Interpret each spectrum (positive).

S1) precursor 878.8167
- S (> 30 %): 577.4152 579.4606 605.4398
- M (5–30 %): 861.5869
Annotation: Tentative composition C55H108NO6+. This scan alone may not settle the call. Much of the strong signal is not assigned to this ion. RT = 27.7 min

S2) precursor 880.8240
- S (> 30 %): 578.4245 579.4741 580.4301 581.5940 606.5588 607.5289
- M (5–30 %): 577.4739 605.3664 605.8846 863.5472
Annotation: Tentative composition C55H108NO6+. What was isolated is the M+2 isotope of that ion. RT = 26.9 min

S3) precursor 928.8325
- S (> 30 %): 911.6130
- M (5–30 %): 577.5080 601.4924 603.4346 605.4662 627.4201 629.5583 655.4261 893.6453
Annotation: Tentative composition C59H110NO6+. Much of the strong signal is not assigned to this ion. RT = 26.6 min

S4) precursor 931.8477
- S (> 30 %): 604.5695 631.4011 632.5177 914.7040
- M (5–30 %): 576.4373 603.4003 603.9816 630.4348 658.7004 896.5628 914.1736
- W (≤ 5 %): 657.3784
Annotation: Tentative composition C59H112NO6+. What was isolated is the M+1 isotope of that ion. RT = 26.6 min

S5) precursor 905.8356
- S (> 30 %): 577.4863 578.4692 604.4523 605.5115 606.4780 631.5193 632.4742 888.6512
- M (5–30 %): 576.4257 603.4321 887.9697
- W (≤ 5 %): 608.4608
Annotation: Tentative composition C57H110NO6+. What was isolated is the M+1 isotope of that ion. RT = 26.9 min

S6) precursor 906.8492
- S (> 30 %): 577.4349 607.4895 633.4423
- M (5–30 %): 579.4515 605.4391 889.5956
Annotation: Tentative composition C57H112NO6+. Much of the strong signal is not assigned to this ion. RT = 28.0 min

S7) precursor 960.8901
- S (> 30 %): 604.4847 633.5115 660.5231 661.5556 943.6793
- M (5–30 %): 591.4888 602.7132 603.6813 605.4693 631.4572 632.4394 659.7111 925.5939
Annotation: Tentative composition C61H116NO6+. What was isolated is the M+2 isotope of that ion. RT = 28.0 min

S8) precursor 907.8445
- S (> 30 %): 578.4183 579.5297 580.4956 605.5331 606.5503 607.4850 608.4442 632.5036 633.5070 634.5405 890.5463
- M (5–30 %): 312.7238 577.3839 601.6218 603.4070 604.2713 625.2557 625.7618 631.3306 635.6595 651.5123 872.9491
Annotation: Tentative composition C57H112NO6+. What was isolated is the M+1 isotope of that ion. RT = 26.9 min

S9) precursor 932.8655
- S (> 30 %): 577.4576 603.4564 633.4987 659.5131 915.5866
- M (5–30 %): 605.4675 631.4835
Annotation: Tentative composition C59H114NO6+. Much of the strong signal is not assigned to this ion. RT = 28.0 min

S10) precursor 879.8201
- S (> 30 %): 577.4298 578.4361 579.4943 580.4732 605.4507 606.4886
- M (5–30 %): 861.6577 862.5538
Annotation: Tentative composition C55H108NO6+. What was isolated is the M+1 isotope of that ion. RT = 27.7 min

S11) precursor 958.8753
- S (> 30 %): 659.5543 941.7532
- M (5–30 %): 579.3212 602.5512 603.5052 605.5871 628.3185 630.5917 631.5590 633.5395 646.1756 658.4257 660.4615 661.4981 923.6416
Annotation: The ion is C61H116NO6+. This scan alone may not settle the call. Much of the strong signal is not assigned to this ion. RT = 27.3 min

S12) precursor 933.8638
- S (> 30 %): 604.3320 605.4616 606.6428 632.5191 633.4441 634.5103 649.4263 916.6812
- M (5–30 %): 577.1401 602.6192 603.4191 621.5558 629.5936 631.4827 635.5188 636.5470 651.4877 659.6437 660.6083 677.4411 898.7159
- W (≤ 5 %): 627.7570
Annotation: Tentative composition C58H113N2O6+. This ion alone may not settle the call. Much of the strong signal is not assigned to this ion. RT = 27.0 min

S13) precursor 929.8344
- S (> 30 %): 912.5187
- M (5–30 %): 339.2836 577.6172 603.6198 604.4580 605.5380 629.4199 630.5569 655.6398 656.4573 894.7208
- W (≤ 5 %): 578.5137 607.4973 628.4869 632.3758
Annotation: Tentative composition C59H110NO6+. What was isolated is the M+1 isotope of that ion. RT = 26.6 min

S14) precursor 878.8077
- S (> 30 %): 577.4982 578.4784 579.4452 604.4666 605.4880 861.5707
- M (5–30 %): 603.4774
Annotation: Tentative composition C55H108NO6+. This scan alone may not settle the call. Much of the strong signal is not assigned to this ion. RT = 26.5 min

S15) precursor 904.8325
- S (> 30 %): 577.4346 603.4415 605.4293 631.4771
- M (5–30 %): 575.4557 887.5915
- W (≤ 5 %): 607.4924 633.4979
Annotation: Tentative composition C57H110NO6+. Much of the strong signal is not assigned to this ion. RT = 27.7 min

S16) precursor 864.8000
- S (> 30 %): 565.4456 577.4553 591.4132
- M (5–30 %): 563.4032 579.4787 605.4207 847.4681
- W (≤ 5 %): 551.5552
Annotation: The ion is C54H106NO6+. This scan alone may not settle the call. Much of the strong signal is not assigned to this ion. RT = 26.8 min

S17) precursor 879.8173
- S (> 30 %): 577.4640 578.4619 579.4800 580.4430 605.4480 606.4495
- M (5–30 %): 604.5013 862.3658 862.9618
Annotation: Tentative composition C55H108NO6+. What was isolated is the M+1 isotope of that ion. RT = 26.6 min

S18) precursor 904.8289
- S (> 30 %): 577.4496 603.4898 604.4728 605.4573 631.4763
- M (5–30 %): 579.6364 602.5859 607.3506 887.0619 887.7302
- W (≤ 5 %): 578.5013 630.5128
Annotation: Tentative composition C57H110NO6+. This scan alone may not settle the call. Much of the strong signal is not assigned to this ion. RT = 26.5 min

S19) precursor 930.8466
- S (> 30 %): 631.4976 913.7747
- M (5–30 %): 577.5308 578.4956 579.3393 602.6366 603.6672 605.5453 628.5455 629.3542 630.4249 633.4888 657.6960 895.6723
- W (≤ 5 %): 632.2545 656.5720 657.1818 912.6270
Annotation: Main product ions: 657.6960 C46H89O+, 605.5453 C39H73O4+. Tentative composition C59H112NO6+. Much of the strong signal is not assigned to this ion. RT = 26.3 min

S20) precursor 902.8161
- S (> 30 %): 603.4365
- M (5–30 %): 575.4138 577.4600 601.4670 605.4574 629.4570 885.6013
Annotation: Tentative composition C57H108NO6+. Much of the strong signal is not assigned to this ion. RT = 26.6 min

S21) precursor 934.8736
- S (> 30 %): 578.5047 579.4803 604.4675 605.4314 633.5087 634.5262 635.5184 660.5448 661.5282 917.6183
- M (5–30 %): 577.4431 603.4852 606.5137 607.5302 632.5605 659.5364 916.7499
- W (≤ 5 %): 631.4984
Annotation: Tentative composition C59H116NO6+. This scan alone may not settle the call. Much of the strong signal is not assigned to this ion. RT = 28.0 min

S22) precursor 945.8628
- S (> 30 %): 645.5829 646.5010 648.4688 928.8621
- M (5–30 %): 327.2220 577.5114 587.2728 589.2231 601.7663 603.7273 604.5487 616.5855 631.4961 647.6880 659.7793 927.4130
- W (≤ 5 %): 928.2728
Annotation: Tentative composition C59H113N2O6+. This ion alone may not settle the call. RT = 27.9 min

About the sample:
Sample origin: Mus musculus
Instrument: LTQ-FT Thermo Scientific
Study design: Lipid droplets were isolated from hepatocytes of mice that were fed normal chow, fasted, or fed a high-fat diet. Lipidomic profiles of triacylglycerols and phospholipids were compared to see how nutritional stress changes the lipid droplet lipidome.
Run details: material: hepatocyte lipid droplets; method: TG positive mode LC-MS, LTQ ion trap; genotype: wild type; treatment: fed high-fat diet
Project: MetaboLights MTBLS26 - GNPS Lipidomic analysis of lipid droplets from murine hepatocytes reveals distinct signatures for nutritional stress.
Keywords: murine
